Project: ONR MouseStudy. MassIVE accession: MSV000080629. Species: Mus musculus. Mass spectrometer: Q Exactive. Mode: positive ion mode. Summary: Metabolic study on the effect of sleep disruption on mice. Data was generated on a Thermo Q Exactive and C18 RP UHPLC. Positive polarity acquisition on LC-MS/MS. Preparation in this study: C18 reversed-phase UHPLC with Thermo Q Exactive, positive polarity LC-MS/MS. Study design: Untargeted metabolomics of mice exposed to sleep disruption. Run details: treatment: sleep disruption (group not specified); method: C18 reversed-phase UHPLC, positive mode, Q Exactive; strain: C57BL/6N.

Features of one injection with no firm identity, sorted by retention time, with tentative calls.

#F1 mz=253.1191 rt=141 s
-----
Masse 55.0548, Int. 0.02
Masse 57.0703, Int. 0.03
Masse 70.0654, Int. 0.03
Masse 72.0809, Int. 0.04
Masse 81.0700, Int. 0.07 "C6H9+ (C6H8N2O4 lost)"
Masse 84.0811, Int. 0.11 "C5H10N+ (C7H7NO4 lost)"
Masse 86.0965, Int. 0.06 "C5H12N+ (C7H5NO4 lost)"
Masse 91.0543, Int. 0.02
Masse 95.0855, Int. 0.02
Masse 104.1070, Int. 0.17
Masse 105.0699, Int. 0.02
Masse 107.0493, Int. 0.02
Masse 107.0853, Int. 0.02
Masse 124.0757, Int. 0.05 "C7H10NO+ (C5H7NO3 lost)"
Masse 133.1010, Int. 0.02
Masse 161.1076, Int. 0.02
Masse 171.1167, Int. 0.02
Masse 189.1027, Int. 0.02
Masse 194.0273, Int. 0.12
Masse 207.1132, Int. 0.11 "C11H15N2O2+ (CH2O2 lost)"
Masse 208.1089, Int. 0.02
Masse 208.1448, Int. 0.05
Masse 217.0971, Int. 0.07 "C12H13N2O2+ (2 H2O lost)"
Masse 217.1219, Int. 0.02
Masse 235.1082, Int. 1.00 "C12H15N2O3+ (H2O lost)"
Masse 235.1322, Int. 0.08
Masse 236.1111, Int. 0.12
Masse 253.1208, Int. 0.35 "precursor"
-----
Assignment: Ion C12H17N2O4+, likely [M+H]+ of C12H16N2O4; structure open. (p = 0.88).
Chance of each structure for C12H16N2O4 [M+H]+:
- 31% 3-ethyl-2,5-pyrazinedipropanoic acid, CCc1nc(CCC(=O)O)cnc1CCC(=O)O
- 13% Cc1nc(CCC(=O)O)c(C)nc1CCC(=O)O
- 5% OCC1Cc2nc3c(nc2CO1)C(CO)OCC3
- 51% something else

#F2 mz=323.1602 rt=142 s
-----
Masse 96.0808, Int. 0.01
Masse 124.0758, Int. 0.22 "C7H10NO+ (C9H13NO4 lost)"
Masse 125.0790, Int. 0.02
Masse 136.0757, Int. 0.09 "C8H10NO+ (C8H13NO4 lost)"
Masse 138.0915, Int. 0.01
Masse 164.0708, Int. 1.00 "C9H10NO2+ (C7H13NO3 lost)"
Masse 165.0743, Int. 0.10
Masse 182.0813, Int. 0.81 "C9H12NO3+ (C7H11NO2 lost)"
Masse 183.0847, Int. 0.09
-----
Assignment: Ion formula probably C16H23N2O5+. (p = 0.51)

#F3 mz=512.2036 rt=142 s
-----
Masse 70.0655, Int. 0.12 "C4H8N+"
Masse 72.0811, Int. 0.08 "C4H10N+"
Masse 84.0810, Int. 0.09 "C5H10N+"
Masse 86.0966, Int. 0.14 "C5H12N+"
Masse 94.0654, Int. 0.07 "C6H8N+"
Masse 110.0716, Int. 0.05 "C5H8N3+"
Masse 116.0708, Int. 0.08 "C5H10NO2+"
Masse 120.0807, Int. 0.05 "C8H10N+"
Masse 122.0602, Int. 0.06 "C7H8NO+"
Masse 140.0706, Int. 0.32 "C7H10NO2+"
Masse 148.0758, Int. 0.34 "C9H10NO+"
Masse 239.1188, Int. 0.10 "C15H15N2O+"
Masse 261.1238, Int. 0.09 "C14H17N2O3+"
Masse 267.1130, Int. 0.12 "C16H15N2O2+"
Masse 281.1278, Int. 0.07 "C17H17N2O2+"
Masse 287.1387, Int. 0.48 "C16H19N2O3+"
Masse 288.1423, Int. 0.08
Masse 299.1384, Int. 0.28 "C17H19N2O3+"
Masse 309.1232, Int. 0.09 "C18H17N2O3+"
Masse 325.1181, Int. 0.06 "C18H17N2O4+ (C8H13NO4 lost)"
Masse 327.1339, Int. 1.00 "C18H19N2O4+ (C8H11NO4 lost)"
Masse 328.1372, Int. 0.22
Masse 335.1034, Int. 0.05 "C19H15N2O4+ (C7H15NO4 lost)"
Masse 353.1138, Int. 0.28 "C19H17N2O5+ (C7H13NO3 lost)"
Masse 354.1176, Int. 0.07
Masse 468.2123, Int. 0.15 "C25H30N3O6+ (CO2 lost)"
Masse 469.2171, Int. 0.07
Masse 494.1879, Int. 0.06
-----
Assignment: Ion formula probably C26H30N3O8+. (p = 0.75)

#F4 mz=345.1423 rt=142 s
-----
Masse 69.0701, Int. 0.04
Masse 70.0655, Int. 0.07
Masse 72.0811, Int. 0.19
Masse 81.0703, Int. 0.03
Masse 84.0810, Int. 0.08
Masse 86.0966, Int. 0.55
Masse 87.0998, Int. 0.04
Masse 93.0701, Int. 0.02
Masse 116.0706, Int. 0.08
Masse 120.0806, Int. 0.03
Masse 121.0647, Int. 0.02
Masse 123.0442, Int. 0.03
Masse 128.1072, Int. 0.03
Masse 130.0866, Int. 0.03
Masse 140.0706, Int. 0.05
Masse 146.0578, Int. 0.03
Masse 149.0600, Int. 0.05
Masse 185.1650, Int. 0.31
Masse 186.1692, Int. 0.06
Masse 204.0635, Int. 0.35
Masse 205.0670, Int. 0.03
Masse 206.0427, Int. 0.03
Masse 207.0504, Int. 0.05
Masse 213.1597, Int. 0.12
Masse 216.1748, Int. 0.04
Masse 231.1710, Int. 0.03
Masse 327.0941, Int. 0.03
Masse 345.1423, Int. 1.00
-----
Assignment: Low-mass fragments fit 128.1072 C7H14NO+, 120.0806 C8H10N+, 116.0706 C5H10NO2+, 86.0966 C5H12N+, 84.0810 C5H10N+, 81.0703 C6H9+, 72.0811 C4H10N+, 70.0655 C4H8N+, 69.0701 C5H9+. Formula candidates: C16H22N2NaO5+, score 0.09.

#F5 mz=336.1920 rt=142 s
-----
Masse 69.0702, Int. 0.03 "C5H9+"
Masse 70.0654, Int. 0.06 "C4H8N+"
Masse 72.0810, Int. 0.04 "C4H10N+"
Masse 81.0700, Int. 0.03 "C6H9+"
Masse 84.0810, Int. 0.14 "C5H10N+"
Masse 86.0966, Int. 0.17 "C5H12N+"
Masse 101.0598, Int. 0.08 "C5H9O2+"
Masse 109.1013, Int. 0.03 "C8H13+"
Masse 116.0705, Int. 0.04 "C5H10NO2+"
Masse 120.0808, Int. 0.12 "C8H10N+"
Masse 124.0759, Int. 0.11 "C7H10NO+"
Masse 130.0865, Int. 0.03 "C6H12NO2+"
Masse 142.0864, Int. 0.06 "C7H12NO2+ (C10H14N2O2 lost)"
Masse 148.0758, Int. 0.25 "C9H10NO+ (C8H16N2O3 lost)"
Masse 149.0794, Int. 0.03
Masse 166.0865, Int. 0.56 "C9H12NO2+ (C8H14N2O2 lost)"
Masse 167.0909, Int. 0.06
Masse 177.1030, Int. 0.05 "C10H13N2O+ (C7H13NO3 lost)"
Masse 194.0812, Int. 0.44 "C10H12NO3+ (C7H14N2O lost)"
Masse 195.0852, Int. 0.07
Masse 195.1141, Int. 0.03 "C10H15N2O2+ (C7H11NO2 lost)"
Masse 196.0971, Int. 0.03 "C10H14NO3+ (C7H12N2O lost)"
Masse 214.1076, Int. 0.05 "C10H16NO4+ (C7H10N2 lost)"
Masse 219.1124, Int. 0.04 "C12H15N2O2+ (C5H11NO2 lost)"
Masse 289.1539, Int. 0.08 "C16H21N2O3+ (CH5NO lost)"
Masse 290.1853, Int. 0.12 "C16H24N3O2+ (CH2O2 lost)"
Masse 317.1476, Int. 0.06
Masse 336.1917, Int. 1.00 "precursor"
-----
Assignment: Tentatively Ile-Gly-Phe, CCC(C)C(N)C(=O)NCC(=O)NC(Cc1ccccc1)C(=O)O or a related isomer (C17H25N3O4, [M+H]+). Likely class: Polypeptides. A better scan would help confirm this. (p = 0.52).
Chance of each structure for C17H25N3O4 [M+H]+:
- 52% Ile-Gly-Phe, CCC(C)C(N)C(=O)NCC(=O)NC(Cc1ccccc1)C(=O)O
- 12% Leu-Gly-Phe, CC(C)CC(N)C(=O)NCC(=O)NC(Cc1ccccc1)C(=O)O
- 36% something else

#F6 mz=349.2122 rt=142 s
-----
Masse 70.0656, Int. 0.16 "C4H8N+"
Masse 72.0812, Int. 0.11 "C4H10N+"
Masse 81.0702, Int. 0.15 "C6H9+"
Masse 84.0810, Int. 0.20 "C5H10N+"
Masse 86.0966, Int. 0.35 "C5H12N+"
Masse 93.0699, Int. 0.06 "C7H9+"
Masse 95.0857, Int. 0.05 "C7H11+"
Masse 99.0442, Int. 0.06 "C5H7O2+"
Masse 104.0706, Int. 0.06 "C4H10NO2+"
Masse 107.0491, Int. 0.08 "C7H7O+"
Masse 116.0708, Int. 0.12 "C5H10NO2+"
Masse 120.0808, Int. 0.10 "C8H10N+"
Masse 123.0441, Int. 0.08 "C7H7O2+"
Masse 123.1169, Int. 0.20 "C9H15+"
Masse 137.0599, Int. 0.06 "C8H9O2+"
Masse 143.0944, Int. 0.13
Masse 145.0499, Int. 0.10 "C6H9O4+"
Masse 157.1336, Int. 0.07 "C8H17N2O+ (C11H12O3 lost)"
Masse 166.0866, Int. 0.07 "C9H12NO2+ (C10H17NO2 lost)"
Masse 185.1292, Int. 0.07 "C9H17N2O2+ (C10H12O2 lost)"
Masse 202.1076, Int. 0.29 "C9H16NO4+ (C10H13N lost)"
Masse 216.1239, Int. 0.12 "C10H18NO4+ (C9H11N lost)"
Masse 243.1469, Int. 0.16
Masse 250.1541, Int. 0.10
Masse 267.1730, Int. 0.09
Masse 285.1847, Int. 0.05
Masse 289.1154, Int. 0.10
Masse 349.2126, Int. 1.00 "precursor"
-----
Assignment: Ion formula probably C19H29N2O4+. (p = 0.77)

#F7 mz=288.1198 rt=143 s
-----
Masse 60.0448, Int. 0.10 "C2H6NO+"
Masse 70.0653, Int. 0.11 "C4H8N+"
Masse 72.0811, Int. 0.11 "C4H10N+"
Masse 81.0701, Int. 0.19 "C6H9+"
Masse 84.0810, Int. 0.22 "C5H10N+"
Masse 85.0398, Int. 0.34
Masse 86.0966, Int. 0.35 "C5H12N+"
Masse 91.0540, Int. 0.10 "C7H7+ (C7H12NNaO4 lost)"
Masse 93.0700, Int. 0.16 "C7H9+ (C7H10NNaO4 lost)"
Masse 95.0855, Int. 0.11 "C7H11+ (C7H8NNaO4 lost)"
Masse 97.1010, Int. 0.10 "C7H13+ (C7H6NNaO4 lost)"
Masse 100.0759, Int. 0.20 "C5H10NO+ (C9H9NaO3 lost)"
Masse 107.0853, Int. 0.12 "C8H11+ (C6H8NNaO4 lost)"
Masse 109.1011, Int. 0.14 "C8H13+ (C6H6NNaO4 lost)"
Masse 119.0855, Int. 0.12 "C9H11+ (C5H8NNaO4 lost)"
Masse 121.1011, Int. 0.12
Masse 125.0961, Int. 0.18 "C8H13O+ (C6H6NNaO3 lost)"
Masse 133.1015, Int. 0.14
Masse 193.1222, Int. 0.10 "C12H17O2+ (C2H2NNaO2 lost)"
Masse 196.1325, Int. 0.15 "C11H18NO2+ (C3HNaO2 lost)"
Masse 211.1327, Int. 0.20 "C12H19O3+ (C2NNaO lost)"
Masse 226.1437, Int. 0.14
Masse 228.0477, Int. 0.14
Masse 235.1329, Int. 0.12 "C14H19O3+ (NNaO lost)"
Masse 253.1436, Int. 0.14
Masse 253.1960, Int. 0.13
Masse 271.2047, Int. 0.14
Masse 288.1201, Int. 1.00 "precursor"
-----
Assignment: Ion formula probably C14H19NNaO4+. (p = 0.54)

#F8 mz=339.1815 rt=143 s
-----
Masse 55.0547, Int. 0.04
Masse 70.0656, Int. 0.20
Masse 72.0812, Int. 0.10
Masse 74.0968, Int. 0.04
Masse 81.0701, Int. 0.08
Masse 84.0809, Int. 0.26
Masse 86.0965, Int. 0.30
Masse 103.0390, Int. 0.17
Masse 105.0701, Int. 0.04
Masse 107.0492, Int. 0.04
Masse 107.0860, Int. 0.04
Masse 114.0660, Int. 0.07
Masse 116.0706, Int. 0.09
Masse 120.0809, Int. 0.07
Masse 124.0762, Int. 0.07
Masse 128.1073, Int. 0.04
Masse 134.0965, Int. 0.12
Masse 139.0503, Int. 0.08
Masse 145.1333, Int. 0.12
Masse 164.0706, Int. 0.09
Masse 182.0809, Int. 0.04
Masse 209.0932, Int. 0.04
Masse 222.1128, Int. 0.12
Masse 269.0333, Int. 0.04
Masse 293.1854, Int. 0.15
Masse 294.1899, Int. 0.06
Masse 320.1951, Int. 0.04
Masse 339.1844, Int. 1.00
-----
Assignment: Low-mass fragments fit 139.0503 C6H7N2O2+, 134.0965 C9H12N+, 128.1073 C7H14NO+, 124.0762 C7H10NO+, 120.0809 C8H10N+, 116.0706 C5H10NO2+, 114.0660 C4H8N3O+, 107.0860 C8H11+, 105.0701 C8H9+, 103.0390 C4H7O3+, 86.0965 C5H12N+, 84.0809 C5H10N+, 81.0701 C6H9+, 74.0968 C4H12N+, 72.0812 C4H10N+, 70.0656 C4H8N+, 55.0547 C4H7+. Commonly read as 120.0809 (phenylalanine immonium), 86.0965 (leucine or isoleucine immonium), 84.0809 (lysine or pipecolate immonium), though other structures fit. Formula candidates: C19H23N4O2+, score 0.16.

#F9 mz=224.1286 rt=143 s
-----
Masse 56.9654, Int. 0.07
Masse 58.0656, Int. 0.15 "C3H8N+ (C9H10O3 lost)"
Masse 60.0812, Int. 0.08 "C3H10N+ (C9H8O3 lost)"
Masse 67.0547, Int. 0.06 "C5H7+ (C7H11NO3 lost)"
Masse 79.0544, Int. 0.13 "C6H7+ (C6H11NO3 lost)"
Masse 84.0809, Int. 0.07 "C5H10N+ (C7H8O3 lost)"
Masse 91.0542, Int. 0.11 "C7H7+ (C5H11NO3 lost)"
Masse 93.0700, Int. 0.41 "C7H9+ (C5H9NO3 lost)"
Masse 95.0491, Int. 0.07 "C6H7O+ (C6H11NO2 lost)"
Masse 95.0856, Int. 0.08 "C7H11+ (C5H7NO3 lost)"
Masse 107.0855, Int. 0.06 "C8H11+ (C4H7NO3 lost)"
Masse 109.1013, Int. 0.06 "C8H13+ (C4H5NO3 lost)"
Masse 119.0855, Int. 0.14 "C9H11+ (C3H7NO3 lost)"
Masse 121.0647, Int. 0.24 "C8H9O+ (C4H9NO2 lost)"
Masse 133.1012, Int. 0.07
Masse 149.0962, Int. 0.03 "C10H13O+ (C2H5NO2 lost)"
Masse 155.9749, Int. 0.08
Masse 161.0963, Int. 0.09 "C11H13O+ (CH5NO2 lost)"
Masse 161.1327, Int. 0.06
Masse 162.0497, Int. 0.12
Masse 165.0548, Int. 0.52 "C9H9O3+ (C3H9N lost)"
Masse 165.1025, Int. 0.06
Masse 166.0578, Int. 0.05
Masse 171.0546, Int. 0.15
Masse 179.0708, Int. 0.05 "C10H11O3+ (C2H7N lost)"
Masse 179.1070, Int. 0.07 "C11H15O2+ (CH3NO lost)"
Masse 192.0603, Int. 0.08
Masse 224.1285, Int. 1.00 "precursor"
-----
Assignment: Ion formula probably C12H18NO3+. (p = 0.86)

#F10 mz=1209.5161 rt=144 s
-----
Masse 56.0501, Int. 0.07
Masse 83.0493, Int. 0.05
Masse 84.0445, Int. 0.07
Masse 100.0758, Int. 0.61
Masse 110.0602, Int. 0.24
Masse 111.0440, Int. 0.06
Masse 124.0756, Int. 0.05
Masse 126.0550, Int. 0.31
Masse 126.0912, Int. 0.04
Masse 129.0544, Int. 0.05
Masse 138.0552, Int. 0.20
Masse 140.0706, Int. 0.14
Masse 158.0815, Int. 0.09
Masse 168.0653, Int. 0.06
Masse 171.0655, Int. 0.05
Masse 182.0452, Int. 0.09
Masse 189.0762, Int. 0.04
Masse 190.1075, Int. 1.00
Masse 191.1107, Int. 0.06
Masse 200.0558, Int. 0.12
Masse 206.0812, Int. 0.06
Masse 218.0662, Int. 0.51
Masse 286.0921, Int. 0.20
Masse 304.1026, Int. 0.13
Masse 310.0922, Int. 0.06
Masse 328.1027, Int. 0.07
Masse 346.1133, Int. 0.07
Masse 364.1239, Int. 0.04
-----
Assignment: Low-mass fragments fit 158.0815 C7H12NO3+, 138.0552 C7H8NO2+, 84.0445 C4H6NO+, 83.0493 C5H7O+, 56.0501 C3H6N+.

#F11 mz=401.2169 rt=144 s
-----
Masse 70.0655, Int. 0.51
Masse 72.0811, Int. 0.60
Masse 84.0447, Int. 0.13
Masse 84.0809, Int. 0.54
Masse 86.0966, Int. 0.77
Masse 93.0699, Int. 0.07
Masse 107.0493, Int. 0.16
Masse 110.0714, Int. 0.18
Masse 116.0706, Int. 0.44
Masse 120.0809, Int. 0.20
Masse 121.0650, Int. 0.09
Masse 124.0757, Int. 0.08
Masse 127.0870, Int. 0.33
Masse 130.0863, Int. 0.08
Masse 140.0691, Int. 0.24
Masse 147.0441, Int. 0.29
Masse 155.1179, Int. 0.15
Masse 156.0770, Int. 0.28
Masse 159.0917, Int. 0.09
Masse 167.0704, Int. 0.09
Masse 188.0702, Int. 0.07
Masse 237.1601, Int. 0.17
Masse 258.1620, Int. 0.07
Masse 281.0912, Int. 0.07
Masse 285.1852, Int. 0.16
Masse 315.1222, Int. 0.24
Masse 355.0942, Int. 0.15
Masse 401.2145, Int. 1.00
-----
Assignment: Low-mass fragments fit 159.0917 C10H11N2+, 127.0870 C6H11N2O+, 121.0650 C8H9O+, 120.0809 C8H10N+, 116.0706 C5H10NO2+, 107.0493 C7H7O+, 93.0699 C7H9+, 86.0966 C5H12N+, 84.0809 C5H10N+, 84.0447 C4H6NO+, 72.0811 C4H10N+, 70.0655 C4H8N+. Commonly read as 120.0809 (phenylalanine immonium), 86.0966 (leucine or isoleucine immonium), 84.0809 (lysine or pipecolate immonium), though other structures fit.

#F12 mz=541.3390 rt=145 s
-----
Masse 70.0655, Int. 0.10 "C4H8N+"
Masse 72.0811, Int. 0.05 "C4H10N+"
Masse 84.0445, Int. 0.02
Masse 84.0810, Int. 0.09 "C5H10N+"
Masse 86.0967, Int. 0.08 "C5H12N+"
Masse 99.0916, Int. 0.02
Masse 100.0758, Int. 1.00 "C5H10NO+"
Masse 101.0792, Int. 0.04
Masse 107.0491, Int. 0.06 "C7H7O+"
Masse 110.0715, Int. 0.02
Masse 112.1122, Int. 0.04 "C7H14N+"
Masse 116.0705, Int. 0.06 "C5H10NO2+"
Masse 120.0807, Int. 0.03
Masse 149.0597, Int. 0.03
Masse 171.1495, Int. 0.34 "C9H19N2O+"
Masse 172.1526, Int. 0.02
Masse 205.1335, Int. 0.05 "C12H17N2O+"
Masse 206.1177, Int. 0.50 "C12H16NO2+"
Masse 207.1214, Int. 0.07
Masse 213.1247, Int. 0.02
Masse 220.1335, Int. 0.04 "C13H18NO2+"
Masse 257.0905, Int. 0.06
Masse 277.1902, Int. 0.11 "C16H25N2O2+"
Masse 278.1938, Int. 0.01
Masse 393.2870, Int. 0.05 "C21H37N4O3+ (C9H8O2 lost)"
Masse 425.2455, Int. 0.03
Masse 442.2693, Int. 0.02
Masse 541.3392, Int. 0.70 "precursor"
-----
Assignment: Ion C30H45N4O5+, likely [M+H]+ of C30H44N4O5; structure open. (p = 0.84).
Chance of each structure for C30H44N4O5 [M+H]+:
- 20% CC(=O)NCCCNCCCCN(CCCNC(=O)CCc1ccc(O)cc1)C(=O)CCc1ccc(O)cc1 (in silico)
- 80% something else

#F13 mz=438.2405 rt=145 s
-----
Masse 58.0656, Int. 0.07 "C3H8N+"
Masse 70.0655, Int. 0.21 "C4H8N+"
Masse 72.0811, Int. 0.25 "C4H10N+"
Masse 84.0809, Int. 0.19 "C5H10N+"
Masse 86.0966, Int. 0.25 "C5H12N+"
Masse 107.0491, Int. 0.12 "C7H7O+"
Masse 110.0714, Int. 0.07 "C5H8N3+"
Masse 116.0709, Int. 0.17 "C5H10NO2+"
Masse 120.0811, Int. 0.09 "C8H10N+"
Masse 129.1021, Int. 0.07 "C6H13N2O+"
Masse 130.0863, Int. 0.06 "C6H12NO2+"
Masse 147.0441, Int. 0.15 "C9H7O2+"
Masse 201.0546, Int. 0.06 "C12H9O3+"
Masse 204.1021, Int. 0.15 "C12H14NO2+"
Masse 225.0902, Int. 0.06 "C15H13O2+"
Masse 251.0703, Int. 0.33 "C16H11O3+ (C9H21N3O lost)"
Masse 252.0737, Int. 0.06
Masse 292.0970, Int. 0.09 "C18H14NO3+ (C7H18N2O lost)"
Masse 292.2022, Int. 0.07 "C16H26N3O2+ (C9H6O2 lost)"
Masse 293.0804, Int. 0.06 "C18H13O4+ (C7H19N3 lost)"
Masse 295.0971, Int. 0.05 "C18H15O4+ (C7H17N3 lost)"
Masse 323.0924, Int. 0.06
Masse 324.1587, Int. 0.14 "C20H22NO3+ (C5H10N2O lost)"
Masse 349.1554, Int. 0.11 "C21H21N2O3+ (C4H11NO lost)"
Masse 350.1389, Int. 0.63 "C21H20NO4+ (C4H12N2 lost)"
Masse 351.1420, Int. 0.14
Masse 421.2127, Int. 0.08 "C25H29N2O4+ (NH3 lost)"
Masse 438.2397, Int. 1.00 "precursor"
-----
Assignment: Ion C25H32N3O4+, likely [M+H]+ of C25H31N3O4; structure open. A better scan would help confirm this. (p = 0.86).
Chance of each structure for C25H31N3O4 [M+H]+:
- 15% Lunarine, O=C1CCC23C=CC(=O)NCCCCNCCCNC(=O)C=Cc4ccc(c2c4)OC3C1
- 12% Dicoumaroyl Spermidine, O=C(C=Cc1ccc(O)cc1)NCCCCNCCCNC(=O)C=Cc1ccc(O)cc1
- 3% O=C1CCC23C=CC(=O)NCCCNCCCCNC(=O)C=Cc4ccc(c2c4)OC3C1
- 70% something else

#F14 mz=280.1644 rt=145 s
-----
Masse 69.0703, Int. 0.01
Masse 70.0655, Int. 0.03
Masse 72.0811, Int. 0.02
Masse 81.0701, Int. 0.02
Masse 84.0810, Int. 0.04 "C5H10N+ (C9H12N2O3 lost)"
Masse 86.0965, Int. 0.02
Masse 93.0699, Int. 0.01
Masse 95.0854, Int. 0.01
Masse 107.0489, Int. 0.02
Masse 119.0855, Int. 0.02
Masse 120.0804, Int. 0.02
Masse 121.1011, Int. 0.03
Masse 139.1116, Int. 0.02
Masse 163.1118, Int. 0.02
Masse 189.1024, Int. 0.02
Masse 191.0817, Int. 0.10 "C10H11N2O2+ (C4H11NO lost)"
Masse 217.0975, Int. 0.21 "C12H13N2O2+ (C2H9NO lost)"
Masse 217.1212, Int. 0.02
Masse 218.1016, Int. 0.02
Masse 227.1280, Int. 0.02
Masse 234.1238, Int. 0.08 "C12H16N3O2+ (C2H6O lost)"
Masse 235.1078, Int. 1.00 "C12H15N2O3+ (C2H7N lost)"
Masse 236.1111, Int. 0.17
Masse 245.1376, Int. 0.12
Masse 246.1415, Int. 0.02
Masse 262.1191, Int. 0.01
Masse 263.1271, Int. 0.02
Masse 263.1635, Int. 0.01
-----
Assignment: Ion formula probably C14H22N3O3+. (p = 0.66)

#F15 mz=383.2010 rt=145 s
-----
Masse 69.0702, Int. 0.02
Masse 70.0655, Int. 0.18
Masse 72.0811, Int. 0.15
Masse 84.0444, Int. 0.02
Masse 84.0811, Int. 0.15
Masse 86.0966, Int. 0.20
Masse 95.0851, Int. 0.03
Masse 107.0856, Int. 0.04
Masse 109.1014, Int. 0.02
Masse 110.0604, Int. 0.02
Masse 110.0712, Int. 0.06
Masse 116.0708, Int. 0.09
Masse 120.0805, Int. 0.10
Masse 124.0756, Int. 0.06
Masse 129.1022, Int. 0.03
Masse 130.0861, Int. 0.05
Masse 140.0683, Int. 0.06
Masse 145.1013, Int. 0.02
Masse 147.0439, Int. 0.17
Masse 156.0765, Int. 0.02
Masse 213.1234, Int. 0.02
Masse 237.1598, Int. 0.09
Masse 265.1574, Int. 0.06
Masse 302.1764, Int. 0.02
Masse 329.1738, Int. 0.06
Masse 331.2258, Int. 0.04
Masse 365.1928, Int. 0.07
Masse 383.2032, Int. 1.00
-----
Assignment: Low-mass fragments fit 156.0765 C6H10N3O2+, 145.1013 C11H13+, 120.0805 C8H10N+, 116.0708 C5H10NO2+, 110.0712 C5H8N3+, 110.0604 C6H8NO+, 109.1014 C8H13+, 107.0856 C8H11+, 95.0851 C7H11+, 86.0966 C5H12N+, 84.0811 C5H10N+, 84.0444 C4H6NO+, 72.0811 C4H10N+, 70.0655 C4H8N+, 69.0702 C5H9+. Commonly read as 120.0805 (phenylalanine immonium), 110.0712 (histidine immonium), 86.0966 (leucine or isoleucine immonium), though other structures fit.

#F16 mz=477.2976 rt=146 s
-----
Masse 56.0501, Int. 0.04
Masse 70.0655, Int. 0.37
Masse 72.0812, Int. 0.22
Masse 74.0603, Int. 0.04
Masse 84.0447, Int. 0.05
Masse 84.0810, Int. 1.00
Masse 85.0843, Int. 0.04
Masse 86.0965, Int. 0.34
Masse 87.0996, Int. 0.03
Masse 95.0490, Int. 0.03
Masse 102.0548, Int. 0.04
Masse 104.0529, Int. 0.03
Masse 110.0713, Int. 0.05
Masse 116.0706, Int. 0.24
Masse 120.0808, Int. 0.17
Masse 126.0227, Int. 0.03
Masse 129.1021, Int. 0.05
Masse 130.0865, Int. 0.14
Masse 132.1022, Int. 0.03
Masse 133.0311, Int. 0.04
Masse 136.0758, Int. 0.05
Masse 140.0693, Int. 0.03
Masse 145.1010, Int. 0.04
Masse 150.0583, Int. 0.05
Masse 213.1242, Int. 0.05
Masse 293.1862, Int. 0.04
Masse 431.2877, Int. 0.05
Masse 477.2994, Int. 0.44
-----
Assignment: Low-mass fragments fit 130.0865 C6H12NO2+, 120.0808 C8H10N+, 116.0706 C5H10NO2+, 86.0965 C5H12N+, 84.0810 C5H10N+, 72.0812 C4H10N+, 70.0655 C4H8N+. Commonly read as 120.0808 (phenylalanine immonium), 86.0965 (leucine or isoleucine immonium), 84.0810 (lysine or pipecolate immonium), though other structures fit.

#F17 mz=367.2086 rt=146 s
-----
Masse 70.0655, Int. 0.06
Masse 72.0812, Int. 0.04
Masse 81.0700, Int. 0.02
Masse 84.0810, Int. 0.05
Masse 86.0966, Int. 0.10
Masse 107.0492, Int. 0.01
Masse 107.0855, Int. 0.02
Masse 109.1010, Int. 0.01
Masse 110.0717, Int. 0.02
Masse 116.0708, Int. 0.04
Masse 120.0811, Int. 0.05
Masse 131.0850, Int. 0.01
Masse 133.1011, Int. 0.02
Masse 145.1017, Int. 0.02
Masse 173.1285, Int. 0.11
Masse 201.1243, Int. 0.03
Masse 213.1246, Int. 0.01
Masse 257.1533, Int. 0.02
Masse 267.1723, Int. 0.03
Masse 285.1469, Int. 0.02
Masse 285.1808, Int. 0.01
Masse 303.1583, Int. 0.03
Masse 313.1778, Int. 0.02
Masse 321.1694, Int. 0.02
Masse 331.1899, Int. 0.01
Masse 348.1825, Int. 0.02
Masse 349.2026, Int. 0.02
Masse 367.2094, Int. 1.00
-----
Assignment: Neutral losses: 3 H2O to 313.1778. Low-mass fragments fit 145.1017 C11H13+, 131.0850 C10H11+, 120.0811 C8H10N+, 116.0708 C5H10NO2+, 109.1010 C8H13+, 107.0855 C8H11+, 86.0966 C5H12N+, 84.0810 C5H10N+, 81.0700 C6H9+, 72.0812 C4H10N+, 70.0655 C4H8N+. Commonly read as 120.0811 (phenylalanine immonium), 86.0966 (leucine or isoleucine immonium), 84.0810 (lysine or pipecolate immonium), though other structures fit.

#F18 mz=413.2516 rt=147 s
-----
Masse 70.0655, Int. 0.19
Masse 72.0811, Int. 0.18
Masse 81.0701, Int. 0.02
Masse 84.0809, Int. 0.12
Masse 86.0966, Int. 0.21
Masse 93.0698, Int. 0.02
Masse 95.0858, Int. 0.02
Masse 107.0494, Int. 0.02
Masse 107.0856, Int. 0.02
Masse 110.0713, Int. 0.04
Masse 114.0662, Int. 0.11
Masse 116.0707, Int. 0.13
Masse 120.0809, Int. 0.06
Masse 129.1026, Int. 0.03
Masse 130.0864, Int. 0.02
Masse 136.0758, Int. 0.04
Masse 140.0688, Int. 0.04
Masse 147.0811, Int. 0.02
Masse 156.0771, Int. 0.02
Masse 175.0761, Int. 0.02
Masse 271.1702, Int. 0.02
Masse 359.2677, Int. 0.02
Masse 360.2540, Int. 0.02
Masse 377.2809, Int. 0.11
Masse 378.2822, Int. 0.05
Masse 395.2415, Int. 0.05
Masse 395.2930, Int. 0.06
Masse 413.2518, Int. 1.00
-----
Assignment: Neutral losses: H2O to 395.2415. Low-mass fragments fit 130.0864 C6H12NO2+, 129.1026 C6H13N2O+, 120.0809 C8H10N+, 116.0707 C5H10NO2+, 114.0662 C4H8N3O+, 107.0856 C8H11+, 107.0494 C7H7O+, 95.0858 C7H11+, 93.0698 C7H9+, 86.0966 C5H12N+, 84.0809 C5H10N+, 81.0701 C6H9+, 72.0811 C4H10N+, 70.0655 C4H8N+. Commonly read as 120.0809 (phenylalanine immonium), 86.0966 (leucine or isoleucine immonium), 84.0809 (lysine or pipecolate immonium), though other structures fit.

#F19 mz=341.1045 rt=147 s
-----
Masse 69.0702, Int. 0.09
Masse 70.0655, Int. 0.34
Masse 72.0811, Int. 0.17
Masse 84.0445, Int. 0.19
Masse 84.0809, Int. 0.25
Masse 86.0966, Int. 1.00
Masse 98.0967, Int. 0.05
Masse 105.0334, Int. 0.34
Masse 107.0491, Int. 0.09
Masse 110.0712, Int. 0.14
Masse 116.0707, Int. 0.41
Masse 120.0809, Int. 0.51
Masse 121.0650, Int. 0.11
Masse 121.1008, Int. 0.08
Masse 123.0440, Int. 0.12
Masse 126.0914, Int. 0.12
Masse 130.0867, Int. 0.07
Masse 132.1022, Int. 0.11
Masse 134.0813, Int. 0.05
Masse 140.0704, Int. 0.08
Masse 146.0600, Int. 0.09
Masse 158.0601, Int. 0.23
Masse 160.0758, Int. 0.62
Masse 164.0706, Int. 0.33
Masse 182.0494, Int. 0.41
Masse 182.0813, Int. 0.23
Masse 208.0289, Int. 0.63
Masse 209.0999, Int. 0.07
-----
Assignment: Formula candidates: C19H18ClN2O2+, score 0.51. If right, neutral C19H17ClN2O2, [M+H]+. Assuming C19H18ClN2O2+: assigned ions: 164.0706 C9H10NO2+, 160.0758 C10H10NO+, 158.0601 C10H8NO+, 146.0600 C9H8NO+, 140.0704 C7H10NO2+, 130.0867 C6H12NO2+, 126.0914 C7H12NO+, 123.0440 C7H7O2+, 121.0650 C8H9O+, 120.0809 C8H10N+, 116.0707 C5H10NO2+, 107.0491 C7H7O+, 105.0334 C7H5O+, 98.0967 C6H12N+, 86.0966 C5H12N+, 84.0809 C5H10N+, 84.0445 C4H6NO+, 72.0811 C4H10N+, 70.0655 C4H8N+, 69.0702 C5H9+.
